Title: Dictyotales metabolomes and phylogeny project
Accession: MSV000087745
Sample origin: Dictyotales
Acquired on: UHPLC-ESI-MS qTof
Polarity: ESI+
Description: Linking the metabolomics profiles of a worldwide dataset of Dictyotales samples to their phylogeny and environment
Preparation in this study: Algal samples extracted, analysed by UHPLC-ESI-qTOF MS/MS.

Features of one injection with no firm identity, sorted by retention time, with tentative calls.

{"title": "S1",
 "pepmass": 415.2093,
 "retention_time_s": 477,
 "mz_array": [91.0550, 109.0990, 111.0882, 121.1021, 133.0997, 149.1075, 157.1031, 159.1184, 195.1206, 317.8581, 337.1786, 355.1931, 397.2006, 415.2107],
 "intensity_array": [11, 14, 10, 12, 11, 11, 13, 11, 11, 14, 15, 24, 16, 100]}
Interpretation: Tentative composition C22H32NaO6+.

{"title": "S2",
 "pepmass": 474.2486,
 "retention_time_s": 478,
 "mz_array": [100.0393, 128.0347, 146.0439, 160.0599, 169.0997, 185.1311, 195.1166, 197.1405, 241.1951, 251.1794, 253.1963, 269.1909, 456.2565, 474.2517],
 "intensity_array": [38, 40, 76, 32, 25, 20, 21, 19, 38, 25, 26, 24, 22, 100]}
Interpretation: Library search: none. No confident formula. Low-mass fragments fit 128.0347 C5H6NO3+, 100.0393 C4H6NO2+.

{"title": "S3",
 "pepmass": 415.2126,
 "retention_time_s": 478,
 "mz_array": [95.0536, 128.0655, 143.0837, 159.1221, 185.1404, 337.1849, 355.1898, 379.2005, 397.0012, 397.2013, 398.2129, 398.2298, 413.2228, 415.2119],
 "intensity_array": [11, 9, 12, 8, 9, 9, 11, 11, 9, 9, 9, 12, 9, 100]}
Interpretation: Tentative composition C24H31O6+. A better scan would help confirm this.

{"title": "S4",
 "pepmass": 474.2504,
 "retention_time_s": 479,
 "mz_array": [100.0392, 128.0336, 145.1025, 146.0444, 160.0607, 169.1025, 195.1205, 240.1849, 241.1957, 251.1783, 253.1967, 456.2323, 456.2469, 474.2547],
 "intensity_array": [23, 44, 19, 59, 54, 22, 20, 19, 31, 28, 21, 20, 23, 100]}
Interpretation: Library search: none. No confident formula. Low-mass fragments fit 128.0336 C5H6NO3+, 100.0392 C4H6NO2+.

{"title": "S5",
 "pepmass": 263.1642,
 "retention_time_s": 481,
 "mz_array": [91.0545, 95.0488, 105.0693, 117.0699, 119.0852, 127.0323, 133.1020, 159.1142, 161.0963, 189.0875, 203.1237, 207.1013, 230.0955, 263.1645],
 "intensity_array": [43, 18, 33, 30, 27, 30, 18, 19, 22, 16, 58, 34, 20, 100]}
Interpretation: Ion formula C16H23O3+; adduct and structure open.

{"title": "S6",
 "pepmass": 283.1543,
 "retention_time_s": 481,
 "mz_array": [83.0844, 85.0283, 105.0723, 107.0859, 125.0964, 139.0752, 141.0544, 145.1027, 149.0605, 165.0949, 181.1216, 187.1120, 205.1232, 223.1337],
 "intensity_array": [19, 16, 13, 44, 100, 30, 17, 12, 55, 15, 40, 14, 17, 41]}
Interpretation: Ion C15H23O5+, likely [M+H]+ of C15H22O5; structure open. Confidence 0.86.
Annotated peaks: 223.1337: C13H19O3+ (loss of C2H4O2); 205.1232: C13H17O2+ (loss of C2H6O3); 187.1120: C13H15O+ (loss of C2H8O4); 181.1216: C11H17O2+; 149.0605: C9H9O2+; 141.0544: C7H9O3+; 139.0752: C8H11O2+; 125.0964: C8H13O+; 107.0859: C8H11+; 85.0283: C4H5O2+

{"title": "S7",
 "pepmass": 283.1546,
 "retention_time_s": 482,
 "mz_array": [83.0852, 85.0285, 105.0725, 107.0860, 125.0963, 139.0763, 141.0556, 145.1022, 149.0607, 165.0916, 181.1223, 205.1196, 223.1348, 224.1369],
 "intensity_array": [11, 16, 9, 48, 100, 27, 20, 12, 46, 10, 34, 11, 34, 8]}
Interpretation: Tentative composition C15H23O5+. A better scan would help confirm this. Confidence 0.81.
Annotated peaks: 181.1223: C11H17O2+; 165.0916: C10H13O2+; 149.0607: C9H9O2+; 125.0963: C8H13O+; 107.0860: C8H11+; 85.0285: C4H5O2+; 83.0852: C6H11+

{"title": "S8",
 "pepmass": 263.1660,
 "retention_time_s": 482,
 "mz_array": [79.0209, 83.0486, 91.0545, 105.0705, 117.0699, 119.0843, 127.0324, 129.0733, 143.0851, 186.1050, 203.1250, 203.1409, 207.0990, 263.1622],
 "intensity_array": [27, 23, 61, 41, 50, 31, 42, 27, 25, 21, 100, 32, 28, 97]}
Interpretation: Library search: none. No confident formula. Low-mass fragments fit 117.0699 C9H9+, 105.0705 C8H9+, 91.0545 C7H7+. Possible markers: 91.0545 (benzyl or tropylium).

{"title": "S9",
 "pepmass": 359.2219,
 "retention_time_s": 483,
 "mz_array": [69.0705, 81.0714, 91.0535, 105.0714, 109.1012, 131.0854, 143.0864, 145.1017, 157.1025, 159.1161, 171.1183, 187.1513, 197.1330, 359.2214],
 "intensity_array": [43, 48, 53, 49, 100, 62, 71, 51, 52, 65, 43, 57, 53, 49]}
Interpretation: Ion formula C22H31O4+; adduct and structure open.

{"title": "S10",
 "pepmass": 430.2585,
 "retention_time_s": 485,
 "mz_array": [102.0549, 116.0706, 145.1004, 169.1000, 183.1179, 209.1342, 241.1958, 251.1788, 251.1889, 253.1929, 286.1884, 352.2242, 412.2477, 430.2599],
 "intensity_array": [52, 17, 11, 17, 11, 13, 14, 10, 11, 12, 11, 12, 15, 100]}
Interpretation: Tentative composition C25H36NO5+. Confidence 0.64.
Annotated peaks: 430.2599: C25H36NO5+ precursor; 412.2477: C25H34NO4+ (loss of H2O); 352.2242: C20H32O5+•; 251.1889: C15H25NO2+•; 251.1788: C19H23+; 241.1958: C18H25+; 145.1004: C11H13+; 116.0706: C5H10NO2+; 102.0549: C4H8NO2+

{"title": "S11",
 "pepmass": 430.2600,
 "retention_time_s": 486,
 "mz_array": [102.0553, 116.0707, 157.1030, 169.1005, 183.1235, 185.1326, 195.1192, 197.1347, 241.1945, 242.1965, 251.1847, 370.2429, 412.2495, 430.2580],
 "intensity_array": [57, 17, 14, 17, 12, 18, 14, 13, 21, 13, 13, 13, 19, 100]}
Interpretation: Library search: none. No confident formula. Precursor loses H2O to 412.2495. Low-mass fragments fit 169.1005 C13H13+, 116.0707 C5H10NO2+, 102.0553 C4H8NO2+.

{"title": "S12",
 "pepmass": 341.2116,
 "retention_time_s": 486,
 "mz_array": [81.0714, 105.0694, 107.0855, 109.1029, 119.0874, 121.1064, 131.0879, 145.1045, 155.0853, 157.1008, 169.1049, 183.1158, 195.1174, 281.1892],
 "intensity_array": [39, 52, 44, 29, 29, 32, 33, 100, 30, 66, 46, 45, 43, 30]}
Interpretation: Ion formula C22H29O3+; adduct and structure open. Much of the strong signal is not assigned to this ion.

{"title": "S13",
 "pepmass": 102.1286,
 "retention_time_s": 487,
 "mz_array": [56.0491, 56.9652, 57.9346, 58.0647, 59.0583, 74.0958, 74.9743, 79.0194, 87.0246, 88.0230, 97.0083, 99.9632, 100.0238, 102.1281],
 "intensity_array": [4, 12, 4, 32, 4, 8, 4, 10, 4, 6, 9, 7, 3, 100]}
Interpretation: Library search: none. No confident formula. Low-mass fragments fit 74.0958 C4H12N+, 58.0647 C3H8N+.

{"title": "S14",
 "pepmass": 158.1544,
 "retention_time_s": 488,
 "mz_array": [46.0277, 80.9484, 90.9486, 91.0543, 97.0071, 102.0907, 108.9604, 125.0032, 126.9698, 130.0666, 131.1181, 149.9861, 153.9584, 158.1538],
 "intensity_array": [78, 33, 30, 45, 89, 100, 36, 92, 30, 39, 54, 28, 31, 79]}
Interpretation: Tentative composition C9H20NO+. A better scan would help confirm this. Much of the strong signal is not assigned to this ion.

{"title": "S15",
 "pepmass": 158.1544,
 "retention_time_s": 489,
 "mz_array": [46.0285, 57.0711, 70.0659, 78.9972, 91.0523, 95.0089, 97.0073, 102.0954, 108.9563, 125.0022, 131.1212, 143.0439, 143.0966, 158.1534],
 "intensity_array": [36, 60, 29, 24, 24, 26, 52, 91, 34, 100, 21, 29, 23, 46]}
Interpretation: Ion formula C9H20NO+; adduct and structure open. A better scan would help confirm this. Much of the strong signal is not assigned to this ion.

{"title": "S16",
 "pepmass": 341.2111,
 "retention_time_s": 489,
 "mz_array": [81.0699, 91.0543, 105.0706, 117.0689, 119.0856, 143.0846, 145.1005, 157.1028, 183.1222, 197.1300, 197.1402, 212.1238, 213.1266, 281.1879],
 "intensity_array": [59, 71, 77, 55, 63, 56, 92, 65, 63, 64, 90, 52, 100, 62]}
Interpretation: Ion formula C22H29O3+; adduct and structure open.

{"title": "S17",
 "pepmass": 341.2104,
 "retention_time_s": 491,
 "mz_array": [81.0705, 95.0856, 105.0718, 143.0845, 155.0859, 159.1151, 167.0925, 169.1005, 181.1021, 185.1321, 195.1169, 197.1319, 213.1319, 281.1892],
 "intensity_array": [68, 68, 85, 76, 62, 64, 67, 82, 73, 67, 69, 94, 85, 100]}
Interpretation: Ion formula C22H29O3+; adduct and structure open.

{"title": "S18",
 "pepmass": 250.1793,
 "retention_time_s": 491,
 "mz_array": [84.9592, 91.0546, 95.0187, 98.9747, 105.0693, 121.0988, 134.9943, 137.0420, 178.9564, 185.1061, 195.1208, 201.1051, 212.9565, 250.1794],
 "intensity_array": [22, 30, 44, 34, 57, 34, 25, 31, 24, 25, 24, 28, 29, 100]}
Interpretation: Tentative composition C15H24NO2+. Much of the strong signal is not assigned to this ion.

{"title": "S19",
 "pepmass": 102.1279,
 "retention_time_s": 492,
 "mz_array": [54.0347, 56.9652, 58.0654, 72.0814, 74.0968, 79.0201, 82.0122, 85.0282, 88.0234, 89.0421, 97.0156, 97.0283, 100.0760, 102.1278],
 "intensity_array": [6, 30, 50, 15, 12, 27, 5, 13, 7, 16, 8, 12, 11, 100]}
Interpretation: Tentatively Triethylamine, CCN(CC)CC (C6H15N, [M+H]+).

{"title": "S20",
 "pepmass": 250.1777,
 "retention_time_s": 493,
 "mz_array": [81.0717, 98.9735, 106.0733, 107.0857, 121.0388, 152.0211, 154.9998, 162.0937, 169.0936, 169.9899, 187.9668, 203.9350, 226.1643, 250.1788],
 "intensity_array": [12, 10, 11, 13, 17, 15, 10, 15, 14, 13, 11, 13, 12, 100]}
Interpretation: Ion formula C13H25NNaO2+; adduct and structure open. This ion alone may not settle the call. Much of the strong signal is not assigned to this ion.

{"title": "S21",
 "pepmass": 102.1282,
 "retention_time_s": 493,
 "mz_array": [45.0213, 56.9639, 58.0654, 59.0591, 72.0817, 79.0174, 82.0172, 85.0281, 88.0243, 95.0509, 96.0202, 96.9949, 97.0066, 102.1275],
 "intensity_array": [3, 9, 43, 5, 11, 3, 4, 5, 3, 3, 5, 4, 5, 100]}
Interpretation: Tentatively Triethylamine, CCN(CC)CC (C6H15N, [M+H]+). A better scan would help confirm this. Confidence 0.61.
Annotated peaks: 102.1275: C6H16N+ precursor; 72.0817: C4H10N+ (loss of C2H6); 58.0654: C3H8N+ (loss of C3H8)
Chance of each structure for C6H15N [M+H]+: Triethylamine, CCN(CC)CC: 61%; other: 39%

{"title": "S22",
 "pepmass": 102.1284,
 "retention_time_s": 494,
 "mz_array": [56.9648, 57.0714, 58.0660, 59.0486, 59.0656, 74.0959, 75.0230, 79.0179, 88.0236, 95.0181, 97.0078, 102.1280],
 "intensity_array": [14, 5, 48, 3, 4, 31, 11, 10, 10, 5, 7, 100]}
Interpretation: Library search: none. No confident formula. Precursor loses C2H7N to 57.0714. Low-mass fragments fit 74.0959 C4H12N+, 58.0660 C3H8N+.

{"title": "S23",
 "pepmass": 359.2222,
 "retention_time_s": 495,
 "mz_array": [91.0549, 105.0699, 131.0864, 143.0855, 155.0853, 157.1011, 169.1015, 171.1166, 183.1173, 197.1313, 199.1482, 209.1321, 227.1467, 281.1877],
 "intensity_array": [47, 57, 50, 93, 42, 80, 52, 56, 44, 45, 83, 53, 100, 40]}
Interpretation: Ion formula C22H31O4+; adduct and structure open. Confidence 1.00.
Annotated peaks: 209.1321: C16H17+; 199.1482: C15H19+; 197.1313: C15H17+; 183.1173: C14H15+; 171.1166: C13H15+; 169.1015: C13H13+; 157.1011: C12H13+; 155.0853: C12H11+; 143.0855: C11H11+; 131.0864: C10H11+; 105.0699: C8H9+; 91.0549: C7H7+

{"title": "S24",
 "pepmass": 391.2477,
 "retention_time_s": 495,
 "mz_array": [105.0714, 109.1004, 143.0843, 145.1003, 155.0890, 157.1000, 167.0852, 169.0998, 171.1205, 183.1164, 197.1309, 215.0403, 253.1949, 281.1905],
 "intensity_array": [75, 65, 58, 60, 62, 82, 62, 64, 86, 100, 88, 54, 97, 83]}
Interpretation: Ion formula C23H35O5+; adduct and structure open.

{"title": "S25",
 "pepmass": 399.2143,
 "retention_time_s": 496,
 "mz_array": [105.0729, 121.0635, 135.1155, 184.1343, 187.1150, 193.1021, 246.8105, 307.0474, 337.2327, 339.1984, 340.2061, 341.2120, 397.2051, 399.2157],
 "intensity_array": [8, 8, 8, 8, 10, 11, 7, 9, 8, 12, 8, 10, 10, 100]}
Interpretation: Ion formula C22H32NaO5+; adduct and structure open. A better scan would help confirm this.

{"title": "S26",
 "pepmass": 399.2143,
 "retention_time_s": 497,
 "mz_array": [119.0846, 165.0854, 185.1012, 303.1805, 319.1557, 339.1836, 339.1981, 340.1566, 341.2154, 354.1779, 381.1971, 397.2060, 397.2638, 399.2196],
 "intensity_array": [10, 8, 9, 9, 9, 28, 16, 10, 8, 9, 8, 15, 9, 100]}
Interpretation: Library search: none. No confident formula. Low-mass fragments fit 119.0846 C9H11+.

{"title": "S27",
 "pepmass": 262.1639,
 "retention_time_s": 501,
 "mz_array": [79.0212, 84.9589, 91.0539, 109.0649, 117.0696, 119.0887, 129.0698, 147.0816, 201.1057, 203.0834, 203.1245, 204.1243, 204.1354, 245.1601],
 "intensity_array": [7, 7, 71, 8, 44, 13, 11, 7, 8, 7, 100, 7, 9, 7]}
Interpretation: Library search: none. No confident formula. Low-mass fragments fit 129.0698 C10H9+, 117.0696 C9H9+, 91.0539 C7H7+. Possible markers: 91.0539 (benzyl or tropylium).

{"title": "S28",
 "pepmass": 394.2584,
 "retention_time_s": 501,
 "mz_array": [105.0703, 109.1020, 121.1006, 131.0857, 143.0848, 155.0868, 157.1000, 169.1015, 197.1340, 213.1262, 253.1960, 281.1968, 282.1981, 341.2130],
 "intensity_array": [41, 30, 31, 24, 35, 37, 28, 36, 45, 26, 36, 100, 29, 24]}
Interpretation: Ion formula C22H36NO5+; adduct and structure open.

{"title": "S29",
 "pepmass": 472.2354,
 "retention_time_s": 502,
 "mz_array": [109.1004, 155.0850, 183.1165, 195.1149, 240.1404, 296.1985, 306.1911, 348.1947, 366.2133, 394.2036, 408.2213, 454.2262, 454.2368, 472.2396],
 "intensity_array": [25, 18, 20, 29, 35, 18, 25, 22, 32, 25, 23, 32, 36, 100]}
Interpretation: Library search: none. No confident formula. Precursor loses H2O to 454.2262, CH2O2 + H2O to 408.2213. Low-mass fragments fit 155.0850 C12H11+, 109.1004 C8H13+.
